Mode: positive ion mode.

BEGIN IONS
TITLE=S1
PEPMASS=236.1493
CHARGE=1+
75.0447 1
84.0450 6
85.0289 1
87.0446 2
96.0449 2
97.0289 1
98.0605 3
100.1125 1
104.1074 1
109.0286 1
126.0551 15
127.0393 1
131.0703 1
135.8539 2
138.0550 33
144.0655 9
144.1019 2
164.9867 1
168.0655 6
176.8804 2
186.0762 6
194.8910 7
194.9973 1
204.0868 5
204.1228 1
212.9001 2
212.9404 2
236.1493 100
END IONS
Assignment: Low-mass fragments fit 144.1019 C7H14NO2+. Retention time: 39 s.

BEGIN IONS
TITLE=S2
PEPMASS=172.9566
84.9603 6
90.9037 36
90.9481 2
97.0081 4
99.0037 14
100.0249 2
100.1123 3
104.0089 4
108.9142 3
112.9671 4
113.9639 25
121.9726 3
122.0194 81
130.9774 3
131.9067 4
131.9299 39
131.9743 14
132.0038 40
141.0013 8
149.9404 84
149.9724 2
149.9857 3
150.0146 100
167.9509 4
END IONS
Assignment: Likely iron adduct ion: FeC4H6N2Cl+. A better scan would help confirm this. (p = 0.95). Retention time: 33 s.

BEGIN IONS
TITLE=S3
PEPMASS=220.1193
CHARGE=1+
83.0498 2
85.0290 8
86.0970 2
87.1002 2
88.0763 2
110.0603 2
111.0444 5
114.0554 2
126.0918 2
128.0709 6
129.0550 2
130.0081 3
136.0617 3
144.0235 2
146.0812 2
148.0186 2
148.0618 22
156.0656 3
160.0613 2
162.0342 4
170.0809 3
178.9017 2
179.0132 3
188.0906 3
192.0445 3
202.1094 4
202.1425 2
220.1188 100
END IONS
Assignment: Tentative composition C10H14N5O+. A better scan would help confirm this. Retention time: 51 s.

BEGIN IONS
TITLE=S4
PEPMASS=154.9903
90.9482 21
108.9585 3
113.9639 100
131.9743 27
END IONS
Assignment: Reads as inorganic or metal-containing ion. (p = 0.80). Retention time: 35 s.

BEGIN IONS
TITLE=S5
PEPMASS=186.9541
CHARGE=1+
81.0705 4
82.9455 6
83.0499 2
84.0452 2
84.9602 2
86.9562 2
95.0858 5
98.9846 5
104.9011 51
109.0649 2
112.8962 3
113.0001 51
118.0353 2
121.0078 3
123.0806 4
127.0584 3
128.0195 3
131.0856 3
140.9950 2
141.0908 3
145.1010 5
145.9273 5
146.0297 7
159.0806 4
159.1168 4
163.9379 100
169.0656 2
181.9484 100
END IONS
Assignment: Reads as inorganic or metal-containing ion. (p = 0.80). Retention time: 36 s.

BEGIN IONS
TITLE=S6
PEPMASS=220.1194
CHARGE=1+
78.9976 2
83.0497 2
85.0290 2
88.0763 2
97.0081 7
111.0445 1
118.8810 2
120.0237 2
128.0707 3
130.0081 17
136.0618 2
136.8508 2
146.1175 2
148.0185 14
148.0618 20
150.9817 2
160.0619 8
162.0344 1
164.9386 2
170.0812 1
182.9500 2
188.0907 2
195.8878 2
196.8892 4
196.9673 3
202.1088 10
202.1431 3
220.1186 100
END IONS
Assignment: Tentative composition C10H14N5O+. A better scan would help confirm this. Retention time: 44 s.

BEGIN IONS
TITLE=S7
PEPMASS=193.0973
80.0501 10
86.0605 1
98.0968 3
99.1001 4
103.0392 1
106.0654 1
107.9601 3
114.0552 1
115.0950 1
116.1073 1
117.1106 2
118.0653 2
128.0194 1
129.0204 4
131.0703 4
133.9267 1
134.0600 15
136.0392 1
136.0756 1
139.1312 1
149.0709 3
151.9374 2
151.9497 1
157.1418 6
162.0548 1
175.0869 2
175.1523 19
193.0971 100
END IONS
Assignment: Tentative composition C10H13N2O2+. Retention time: 39 s.

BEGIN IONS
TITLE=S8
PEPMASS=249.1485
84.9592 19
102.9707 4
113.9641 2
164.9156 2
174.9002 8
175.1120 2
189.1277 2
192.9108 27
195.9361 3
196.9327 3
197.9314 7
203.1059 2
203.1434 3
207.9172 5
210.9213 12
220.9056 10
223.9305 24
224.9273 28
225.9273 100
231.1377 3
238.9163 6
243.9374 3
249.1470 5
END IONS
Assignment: Tentative composition C15H21O3+. Much of the strong signal is not assigned to this ion. Retention time: 32 s.

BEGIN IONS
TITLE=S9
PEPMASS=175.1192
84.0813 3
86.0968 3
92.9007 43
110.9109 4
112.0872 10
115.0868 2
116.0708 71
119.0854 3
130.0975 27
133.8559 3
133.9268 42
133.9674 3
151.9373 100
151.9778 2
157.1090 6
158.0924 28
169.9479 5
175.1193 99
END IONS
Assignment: Ion C6H15N4O2+, likely [M+H]+ of C6H14N4O2; structure open. Retention time: 36 s.

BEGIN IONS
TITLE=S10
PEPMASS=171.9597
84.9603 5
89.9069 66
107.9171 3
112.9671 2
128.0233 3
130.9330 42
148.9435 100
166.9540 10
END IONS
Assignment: Reads as inorganic or metal-containing ion. (p = 0.80). Retention time: 36 s.

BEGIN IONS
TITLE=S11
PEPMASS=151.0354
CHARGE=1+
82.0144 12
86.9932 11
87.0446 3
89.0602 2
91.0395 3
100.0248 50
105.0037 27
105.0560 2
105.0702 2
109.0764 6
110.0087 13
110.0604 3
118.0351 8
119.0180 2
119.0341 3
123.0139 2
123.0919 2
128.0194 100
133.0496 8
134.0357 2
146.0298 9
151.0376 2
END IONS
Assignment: Likely magnesium adduct ion: MgC5H7N2O2+. (p = 0.79). Retention time: 46 s.

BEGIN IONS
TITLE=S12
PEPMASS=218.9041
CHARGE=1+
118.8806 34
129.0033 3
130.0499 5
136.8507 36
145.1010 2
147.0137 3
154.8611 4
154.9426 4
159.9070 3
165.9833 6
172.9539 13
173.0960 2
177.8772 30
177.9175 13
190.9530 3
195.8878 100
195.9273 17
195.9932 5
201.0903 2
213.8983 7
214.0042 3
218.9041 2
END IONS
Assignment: Reads as inorganic or metal-containing ion. (p = 0.80). Retention time: 37 s.

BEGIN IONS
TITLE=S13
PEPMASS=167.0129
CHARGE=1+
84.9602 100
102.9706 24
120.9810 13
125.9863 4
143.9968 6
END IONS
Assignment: Reads as inorganic or metal-containing ion. (p = 0.80). Retention time: 41 s.

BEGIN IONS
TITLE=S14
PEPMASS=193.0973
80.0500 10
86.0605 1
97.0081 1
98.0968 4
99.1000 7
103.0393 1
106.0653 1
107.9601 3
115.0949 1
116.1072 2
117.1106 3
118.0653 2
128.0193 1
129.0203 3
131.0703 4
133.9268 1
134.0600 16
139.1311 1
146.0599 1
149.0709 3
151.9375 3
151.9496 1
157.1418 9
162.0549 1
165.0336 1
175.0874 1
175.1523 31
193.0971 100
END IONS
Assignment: Tentative composition C10H13N2O2+. Retention time: 45 s.

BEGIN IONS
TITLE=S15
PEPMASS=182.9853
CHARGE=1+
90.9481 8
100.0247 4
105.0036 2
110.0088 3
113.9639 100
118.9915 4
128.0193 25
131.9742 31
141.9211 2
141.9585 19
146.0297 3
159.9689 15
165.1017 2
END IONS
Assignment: Reads as inorganic or metal-containing ion. A better scan would help confirm this. (p = 0.78). Retention time: 43 s.

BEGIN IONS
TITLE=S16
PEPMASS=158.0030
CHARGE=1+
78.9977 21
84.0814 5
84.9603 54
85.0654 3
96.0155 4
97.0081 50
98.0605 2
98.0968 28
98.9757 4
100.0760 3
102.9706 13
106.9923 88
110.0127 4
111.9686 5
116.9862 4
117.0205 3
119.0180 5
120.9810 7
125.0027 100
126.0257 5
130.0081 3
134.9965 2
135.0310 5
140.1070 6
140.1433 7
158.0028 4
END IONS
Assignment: Likely calcium adduct ion: CaC6H4N3+. (p = 0.67). Retention time: 42 s.

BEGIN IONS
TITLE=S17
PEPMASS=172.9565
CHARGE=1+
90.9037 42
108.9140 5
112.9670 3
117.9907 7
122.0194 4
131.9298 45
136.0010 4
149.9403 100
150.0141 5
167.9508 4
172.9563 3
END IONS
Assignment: Reads as inorganic or metal-containing ion. (p = 0.80). Retention time: 42 s.

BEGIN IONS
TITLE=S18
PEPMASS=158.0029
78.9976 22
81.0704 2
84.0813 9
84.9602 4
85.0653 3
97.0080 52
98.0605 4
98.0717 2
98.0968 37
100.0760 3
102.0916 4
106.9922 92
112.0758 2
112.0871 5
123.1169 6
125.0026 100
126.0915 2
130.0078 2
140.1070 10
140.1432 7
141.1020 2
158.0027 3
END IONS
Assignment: Not annotated. Retention time: 48 s.

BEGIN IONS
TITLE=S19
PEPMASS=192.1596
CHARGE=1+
81.0704 3
96.0812 2
98.0968 29 C6H12N+ (C3H10O3 lost)
100.0247 5
105.0035 2
110.0087 5
114.0915 3 C6H12NO+ (C3H10O2 lost)
116.1071 13 C6H14NO+ (C3H8O2 lost)
128.0192 33
134.1175 2
138.1275 3
146.0297 3
150.9408 3
156.1382 23 C9H18NO+ (2 H2O lost)
174.1487 78 C9H20NO2+ (H2O lost)
192.1593 100 C9H22NO3+ precursor
END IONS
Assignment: Likely Triisopropanolamine, CC(O)CN(CC(C)O)CC(C)O (C9H21NO3, [M+H]+). (p = 0.73). Retention time: 41 s.
Ranked candidates for C9H21NO3 [M+H]+: Triisopropanolamine, CC(O)CN(CC(C)O)CC(C)O 73%; not listed 27%

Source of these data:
Source given for the study: environmental samples
Acquired on: Q Exactive
Preparation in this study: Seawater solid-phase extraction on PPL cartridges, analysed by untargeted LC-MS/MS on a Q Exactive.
Extract: PPL solid-phase extraction
Material: coastal sea water DOM
Data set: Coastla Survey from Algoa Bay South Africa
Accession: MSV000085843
